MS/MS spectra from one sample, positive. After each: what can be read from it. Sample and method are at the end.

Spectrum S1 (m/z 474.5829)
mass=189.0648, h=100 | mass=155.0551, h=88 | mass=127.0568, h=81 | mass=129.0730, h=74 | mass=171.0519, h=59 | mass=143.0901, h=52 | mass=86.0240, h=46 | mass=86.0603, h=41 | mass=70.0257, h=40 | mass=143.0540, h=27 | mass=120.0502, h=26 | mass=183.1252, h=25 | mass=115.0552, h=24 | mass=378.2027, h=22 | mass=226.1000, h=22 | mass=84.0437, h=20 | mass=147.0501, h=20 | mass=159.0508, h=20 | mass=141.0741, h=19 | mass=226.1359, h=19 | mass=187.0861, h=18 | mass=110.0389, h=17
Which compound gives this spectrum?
By mass alone: 86.0603 C4H8NO+, 86.0240 C3H4NO2+. Formula: undetermined. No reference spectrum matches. Retention time: 2.5 min.

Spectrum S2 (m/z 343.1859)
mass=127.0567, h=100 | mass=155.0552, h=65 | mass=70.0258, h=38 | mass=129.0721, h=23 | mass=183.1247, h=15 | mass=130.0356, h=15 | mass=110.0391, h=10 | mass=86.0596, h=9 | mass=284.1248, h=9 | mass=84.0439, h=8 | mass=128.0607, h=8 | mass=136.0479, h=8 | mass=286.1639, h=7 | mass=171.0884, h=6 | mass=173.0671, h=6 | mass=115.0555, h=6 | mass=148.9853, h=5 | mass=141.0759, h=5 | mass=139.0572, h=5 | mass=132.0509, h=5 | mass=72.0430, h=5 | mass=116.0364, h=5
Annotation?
By mass alone: 86.0596 C4H8NO+, 84.0439 C4H6NO+. Formula: undetermined. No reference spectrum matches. Retention time: 1.0 min.

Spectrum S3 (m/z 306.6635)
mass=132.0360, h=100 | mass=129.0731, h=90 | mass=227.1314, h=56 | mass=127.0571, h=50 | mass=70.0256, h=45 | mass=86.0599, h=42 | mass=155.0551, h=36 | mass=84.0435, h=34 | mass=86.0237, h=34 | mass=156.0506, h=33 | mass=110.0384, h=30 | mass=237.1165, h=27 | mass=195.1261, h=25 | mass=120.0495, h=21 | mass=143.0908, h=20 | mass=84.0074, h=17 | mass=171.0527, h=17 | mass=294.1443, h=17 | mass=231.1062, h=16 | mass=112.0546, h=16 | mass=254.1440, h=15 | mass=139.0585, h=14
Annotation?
By mass alone: 86.0599 C4H8NO+, 86.0237 C3H4NO2+. Formula: undetermined. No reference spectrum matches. Retention time: 2.2 min.

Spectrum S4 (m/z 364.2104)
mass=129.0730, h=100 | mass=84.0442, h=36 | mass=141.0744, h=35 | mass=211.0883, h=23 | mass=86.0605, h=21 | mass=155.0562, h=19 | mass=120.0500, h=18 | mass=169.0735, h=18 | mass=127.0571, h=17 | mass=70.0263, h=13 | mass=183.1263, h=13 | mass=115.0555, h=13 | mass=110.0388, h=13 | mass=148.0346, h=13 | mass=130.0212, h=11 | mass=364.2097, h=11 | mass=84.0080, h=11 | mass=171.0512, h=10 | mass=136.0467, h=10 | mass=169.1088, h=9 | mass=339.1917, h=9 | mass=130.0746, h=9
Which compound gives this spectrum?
By mass alone: 169.1088 C7H13N4O+, 86.0605 C4H8NO+, 84.0442 C4H6NO+, 84.0080 C3H2NO2+. Formula: undetermined. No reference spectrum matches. Retention time: 2.4 min.

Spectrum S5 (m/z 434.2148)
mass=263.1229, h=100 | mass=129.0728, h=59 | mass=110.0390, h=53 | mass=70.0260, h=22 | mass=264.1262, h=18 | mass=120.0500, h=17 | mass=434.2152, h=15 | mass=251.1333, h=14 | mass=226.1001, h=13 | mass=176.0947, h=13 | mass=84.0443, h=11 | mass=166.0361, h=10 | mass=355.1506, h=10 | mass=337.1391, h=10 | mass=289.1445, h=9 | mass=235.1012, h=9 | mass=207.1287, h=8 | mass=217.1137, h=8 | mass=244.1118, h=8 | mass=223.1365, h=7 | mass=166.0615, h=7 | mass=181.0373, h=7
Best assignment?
By mass alone: 84.0443 C4H6NO+. Formula: undetermined. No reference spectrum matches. Retention time: 2.8 min.

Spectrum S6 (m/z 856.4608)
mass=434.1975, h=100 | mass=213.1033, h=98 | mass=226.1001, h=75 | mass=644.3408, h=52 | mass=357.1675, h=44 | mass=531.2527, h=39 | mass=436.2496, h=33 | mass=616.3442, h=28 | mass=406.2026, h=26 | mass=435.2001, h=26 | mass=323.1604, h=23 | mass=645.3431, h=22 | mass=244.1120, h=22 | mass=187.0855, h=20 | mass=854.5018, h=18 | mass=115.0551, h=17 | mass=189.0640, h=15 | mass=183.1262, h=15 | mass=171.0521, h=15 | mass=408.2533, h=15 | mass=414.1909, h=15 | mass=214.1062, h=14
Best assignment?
Formula: undetermined. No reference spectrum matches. Retention time: 2.9 min.

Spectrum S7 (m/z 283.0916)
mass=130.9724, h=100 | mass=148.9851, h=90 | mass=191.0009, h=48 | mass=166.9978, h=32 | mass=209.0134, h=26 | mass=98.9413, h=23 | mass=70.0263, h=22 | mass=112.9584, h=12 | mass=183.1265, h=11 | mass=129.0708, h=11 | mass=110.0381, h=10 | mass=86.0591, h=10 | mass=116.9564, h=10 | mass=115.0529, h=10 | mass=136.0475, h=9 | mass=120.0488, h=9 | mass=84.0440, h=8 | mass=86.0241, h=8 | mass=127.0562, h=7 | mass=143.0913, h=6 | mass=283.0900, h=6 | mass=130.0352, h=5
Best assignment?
By mass alone: 86.0241 C3H4NO2+, 84.0440 C4H6NO+. Formula: undetermined. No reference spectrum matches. Retention time: 1.4 min.

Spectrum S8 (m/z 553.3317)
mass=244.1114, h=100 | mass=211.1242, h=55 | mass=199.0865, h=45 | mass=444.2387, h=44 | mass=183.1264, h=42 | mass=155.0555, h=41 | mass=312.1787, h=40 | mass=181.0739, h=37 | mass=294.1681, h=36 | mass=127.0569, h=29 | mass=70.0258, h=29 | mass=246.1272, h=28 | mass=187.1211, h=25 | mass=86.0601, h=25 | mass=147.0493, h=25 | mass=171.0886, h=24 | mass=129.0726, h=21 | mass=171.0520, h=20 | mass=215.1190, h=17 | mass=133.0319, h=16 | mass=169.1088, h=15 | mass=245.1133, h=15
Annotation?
By mass alone: 86.0601 C4H8NO+. Formula: undetermined. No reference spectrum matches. Retention time: 2.7 min.

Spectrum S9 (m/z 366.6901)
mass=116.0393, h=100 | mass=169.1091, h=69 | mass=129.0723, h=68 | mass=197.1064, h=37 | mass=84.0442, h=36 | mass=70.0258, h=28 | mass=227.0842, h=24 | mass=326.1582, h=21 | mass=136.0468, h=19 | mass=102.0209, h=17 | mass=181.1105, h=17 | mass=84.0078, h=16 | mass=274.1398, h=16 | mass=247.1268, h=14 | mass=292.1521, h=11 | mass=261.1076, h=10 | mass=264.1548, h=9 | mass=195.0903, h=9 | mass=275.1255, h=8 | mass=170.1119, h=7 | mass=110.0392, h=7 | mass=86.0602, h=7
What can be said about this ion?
By mass alone: 86.0602 C4H8NO+, 84.0442 C4H6NO+, 84.0078 C3H2NO2+. Formula: undetermined. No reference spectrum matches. Retention time: 2.5 min.

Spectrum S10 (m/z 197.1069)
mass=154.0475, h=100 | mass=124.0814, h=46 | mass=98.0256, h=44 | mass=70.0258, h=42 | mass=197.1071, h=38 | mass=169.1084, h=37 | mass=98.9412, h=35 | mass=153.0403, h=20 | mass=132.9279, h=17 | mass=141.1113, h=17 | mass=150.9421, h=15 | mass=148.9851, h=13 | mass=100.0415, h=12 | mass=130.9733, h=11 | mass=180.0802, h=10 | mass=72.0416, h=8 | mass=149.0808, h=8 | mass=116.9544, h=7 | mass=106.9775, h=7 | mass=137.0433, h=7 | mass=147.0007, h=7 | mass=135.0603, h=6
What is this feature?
Mass differences fit NH3 to 180.0802. Formula: undetermined. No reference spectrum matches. Retention time: 2.1 min.

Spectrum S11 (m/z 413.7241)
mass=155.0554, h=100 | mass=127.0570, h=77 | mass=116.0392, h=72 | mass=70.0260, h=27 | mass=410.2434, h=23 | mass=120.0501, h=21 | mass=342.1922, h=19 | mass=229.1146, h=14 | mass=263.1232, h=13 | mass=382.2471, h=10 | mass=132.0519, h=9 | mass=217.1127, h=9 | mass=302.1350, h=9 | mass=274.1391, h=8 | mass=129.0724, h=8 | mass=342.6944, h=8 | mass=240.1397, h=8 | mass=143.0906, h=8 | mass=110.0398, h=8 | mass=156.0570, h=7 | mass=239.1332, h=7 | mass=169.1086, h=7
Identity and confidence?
By mass alone: 169.1086 C7H13N4O+. Formula: undetermined. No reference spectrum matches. Retention time: 2.8 min.

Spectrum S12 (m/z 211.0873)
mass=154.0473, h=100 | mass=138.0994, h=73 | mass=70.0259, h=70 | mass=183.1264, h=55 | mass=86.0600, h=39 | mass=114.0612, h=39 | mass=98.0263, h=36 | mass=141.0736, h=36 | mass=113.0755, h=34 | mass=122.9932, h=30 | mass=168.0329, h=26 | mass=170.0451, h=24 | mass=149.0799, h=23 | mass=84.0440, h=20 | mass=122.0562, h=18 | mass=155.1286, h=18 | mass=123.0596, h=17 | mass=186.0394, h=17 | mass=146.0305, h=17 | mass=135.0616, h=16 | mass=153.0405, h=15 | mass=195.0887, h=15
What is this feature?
By mass alone: 86.0600 C4H8NO+. Formula: undetermined. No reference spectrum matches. Retention time: 0.8 min.

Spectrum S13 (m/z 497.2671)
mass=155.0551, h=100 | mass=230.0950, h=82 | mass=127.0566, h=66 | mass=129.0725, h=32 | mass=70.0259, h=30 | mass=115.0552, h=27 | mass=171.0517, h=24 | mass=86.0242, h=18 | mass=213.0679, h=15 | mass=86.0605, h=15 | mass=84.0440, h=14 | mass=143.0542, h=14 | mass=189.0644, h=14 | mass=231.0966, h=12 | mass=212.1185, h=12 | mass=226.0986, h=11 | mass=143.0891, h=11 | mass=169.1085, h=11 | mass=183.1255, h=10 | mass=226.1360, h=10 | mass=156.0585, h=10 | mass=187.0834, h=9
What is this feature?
By mass alone: 169.1085 C7H13N4O+, 86.0605 C4H8NO+, 86.0242 C3H4NO2+, 84.0440 C4H6NO+. Formula: undetermined. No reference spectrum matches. Retention time: 2.3 min.

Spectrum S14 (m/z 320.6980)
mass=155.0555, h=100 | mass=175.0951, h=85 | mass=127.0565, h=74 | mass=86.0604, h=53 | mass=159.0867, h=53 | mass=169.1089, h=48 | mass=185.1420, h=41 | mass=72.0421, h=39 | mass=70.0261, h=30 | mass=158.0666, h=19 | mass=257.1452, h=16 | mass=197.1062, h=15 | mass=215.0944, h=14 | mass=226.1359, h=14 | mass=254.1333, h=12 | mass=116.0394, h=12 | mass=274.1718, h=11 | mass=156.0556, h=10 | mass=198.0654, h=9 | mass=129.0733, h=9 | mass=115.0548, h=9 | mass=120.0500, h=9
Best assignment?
By mass alone: 115.0548 C9H7+, 86.0604 C4H8NO+. Formula: undetermined. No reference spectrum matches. Retention time: 2.4 min.

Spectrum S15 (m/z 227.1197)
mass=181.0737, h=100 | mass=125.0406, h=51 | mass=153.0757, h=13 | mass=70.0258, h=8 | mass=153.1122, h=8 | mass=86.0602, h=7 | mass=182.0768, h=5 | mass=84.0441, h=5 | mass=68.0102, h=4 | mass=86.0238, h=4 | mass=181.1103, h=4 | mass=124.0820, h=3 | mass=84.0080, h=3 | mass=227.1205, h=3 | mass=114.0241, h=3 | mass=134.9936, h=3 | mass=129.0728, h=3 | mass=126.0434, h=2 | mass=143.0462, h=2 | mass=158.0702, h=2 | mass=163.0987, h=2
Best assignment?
By mass alone: 86.0602 C4H8NO+. Formula: undetermined. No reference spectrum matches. Retention time: 2.3 min.

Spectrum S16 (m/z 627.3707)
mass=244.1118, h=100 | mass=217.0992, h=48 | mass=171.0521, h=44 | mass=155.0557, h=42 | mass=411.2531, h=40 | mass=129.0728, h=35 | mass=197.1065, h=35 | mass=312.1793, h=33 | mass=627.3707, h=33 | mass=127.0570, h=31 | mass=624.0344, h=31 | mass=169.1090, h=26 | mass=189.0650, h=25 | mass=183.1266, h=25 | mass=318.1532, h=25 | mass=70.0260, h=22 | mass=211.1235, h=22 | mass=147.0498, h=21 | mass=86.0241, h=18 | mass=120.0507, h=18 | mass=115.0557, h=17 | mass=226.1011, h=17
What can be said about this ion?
By mass alone: 86.0241 C3H4NO2+. Formula: undetermined. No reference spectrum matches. Retention time: 2.6 min.

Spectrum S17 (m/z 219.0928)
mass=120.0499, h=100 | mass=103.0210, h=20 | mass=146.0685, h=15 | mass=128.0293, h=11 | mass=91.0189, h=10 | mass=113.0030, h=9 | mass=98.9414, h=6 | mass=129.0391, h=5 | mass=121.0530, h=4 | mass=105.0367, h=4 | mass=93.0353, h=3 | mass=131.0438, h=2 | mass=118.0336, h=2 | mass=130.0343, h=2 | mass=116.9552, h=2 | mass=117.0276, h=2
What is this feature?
Reads as inorganic or metal-containing ion. This scan alone may not settle the call. Confidence 0.76. Retention time: 2.5 min.

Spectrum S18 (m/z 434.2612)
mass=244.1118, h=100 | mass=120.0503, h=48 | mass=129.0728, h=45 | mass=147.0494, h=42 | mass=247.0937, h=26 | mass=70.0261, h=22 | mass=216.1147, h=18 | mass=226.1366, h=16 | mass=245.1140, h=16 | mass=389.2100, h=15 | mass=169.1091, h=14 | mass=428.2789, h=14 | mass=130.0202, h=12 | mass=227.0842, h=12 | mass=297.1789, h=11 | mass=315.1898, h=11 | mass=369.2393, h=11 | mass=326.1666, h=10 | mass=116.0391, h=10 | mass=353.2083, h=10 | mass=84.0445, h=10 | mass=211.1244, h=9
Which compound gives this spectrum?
By mass alone: 84.0445 C4H6NO+. Formula: undetermined. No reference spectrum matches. Retention time: 2.7 min.

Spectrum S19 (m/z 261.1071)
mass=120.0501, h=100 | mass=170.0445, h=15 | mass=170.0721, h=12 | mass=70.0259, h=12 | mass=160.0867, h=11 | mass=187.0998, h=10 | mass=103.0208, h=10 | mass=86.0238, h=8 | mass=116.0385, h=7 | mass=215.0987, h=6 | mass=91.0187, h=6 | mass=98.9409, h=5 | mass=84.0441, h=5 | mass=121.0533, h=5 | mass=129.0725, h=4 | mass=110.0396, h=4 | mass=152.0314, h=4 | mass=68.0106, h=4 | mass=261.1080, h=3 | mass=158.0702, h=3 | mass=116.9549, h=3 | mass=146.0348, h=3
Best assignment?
By mass alone: 86.0238 C3H4NO2+. Formula: undetermined. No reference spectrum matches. Retention time: 2.4 min.

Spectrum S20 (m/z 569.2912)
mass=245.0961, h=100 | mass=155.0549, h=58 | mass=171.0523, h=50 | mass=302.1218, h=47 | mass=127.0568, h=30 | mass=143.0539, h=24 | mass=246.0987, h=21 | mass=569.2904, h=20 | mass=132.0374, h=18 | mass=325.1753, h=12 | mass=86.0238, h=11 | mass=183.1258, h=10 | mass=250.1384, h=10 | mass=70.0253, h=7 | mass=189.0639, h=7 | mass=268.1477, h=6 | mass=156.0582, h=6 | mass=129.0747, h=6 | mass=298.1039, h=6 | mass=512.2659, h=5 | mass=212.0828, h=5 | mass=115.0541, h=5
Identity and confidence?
By mass alone: 115.0541 C9H7+, 86.0238 C3H4NO2+. Formula: undetermined. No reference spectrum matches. Retention time: 1.3 min.

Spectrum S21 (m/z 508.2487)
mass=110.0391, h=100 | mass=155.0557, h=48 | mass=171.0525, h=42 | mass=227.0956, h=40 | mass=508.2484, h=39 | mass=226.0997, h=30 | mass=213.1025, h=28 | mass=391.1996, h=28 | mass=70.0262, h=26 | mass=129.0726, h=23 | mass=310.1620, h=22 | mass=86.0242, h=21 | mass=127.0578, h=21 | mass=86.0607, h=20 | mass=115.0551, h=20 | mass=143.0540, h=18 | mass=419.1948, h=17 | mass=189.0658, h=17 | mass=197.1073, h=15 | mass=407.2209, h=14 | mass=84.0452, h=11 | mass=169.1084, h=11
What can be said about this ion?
By mass alone: 169.1084 C7H13N4O+, 86.0242 C3H4NO2+. Formula: undetermined. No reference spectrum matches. Retention time: 2.3 min.

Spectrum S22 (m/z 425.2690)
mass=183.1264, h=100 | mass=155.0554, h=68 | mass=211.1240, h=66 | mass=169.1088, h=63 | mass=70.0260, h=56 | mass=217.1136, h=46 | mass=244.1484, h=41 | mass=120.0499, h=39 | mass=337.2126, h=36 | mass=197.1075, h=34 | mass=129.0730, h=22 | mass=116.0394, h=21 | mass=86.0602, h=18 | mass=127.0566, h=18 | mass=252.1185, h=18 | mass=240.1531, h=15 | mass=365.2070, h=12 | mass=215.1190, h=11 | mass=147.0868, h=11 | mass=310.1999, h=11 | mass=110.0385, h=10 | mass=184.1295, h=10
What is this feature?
By mass alone: 169.1088 C7H13N4O+, 86.0602 C4H8NO+. Formula: undetermined. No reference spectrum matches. Retention time: 2.9 min.

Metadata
Species: Bacillus sp.
Mass spectrometer: impact HD
Preparation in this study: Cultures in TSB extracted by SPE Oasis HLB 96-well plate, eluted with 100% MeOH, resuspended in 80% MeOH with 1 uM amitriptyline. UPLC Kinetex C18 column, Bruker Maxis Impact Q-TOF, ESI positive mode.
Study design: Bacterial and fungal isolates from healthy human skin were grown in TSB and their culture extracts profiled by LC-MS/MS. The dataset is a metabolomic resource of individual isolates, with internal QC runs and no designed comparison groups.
Sample metadata: extract: SPE HLB, 100% MeOH elution; material: culture extract of skin isolate; setting: human skin isolate; medium: TSB
Study: Human Skin Microbiome Isolates
